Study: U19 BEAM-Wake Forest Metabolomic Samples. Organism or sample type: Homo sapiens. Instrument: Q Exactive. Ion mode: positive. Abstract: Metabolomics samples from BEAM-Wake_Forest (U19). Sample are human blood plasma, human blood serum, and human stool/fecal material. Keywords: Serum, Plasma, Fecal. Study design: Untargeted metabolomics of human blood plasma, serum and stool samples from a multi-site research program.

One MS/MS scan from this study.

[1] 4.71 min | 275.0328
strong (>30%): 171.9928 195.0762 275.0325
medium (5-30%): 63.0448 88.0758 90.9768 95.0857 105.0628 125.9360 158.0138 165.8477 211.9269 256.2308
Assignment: Mass differences fit SO3 to 195.0762. By mass alone: 95.0857 C7H11+.
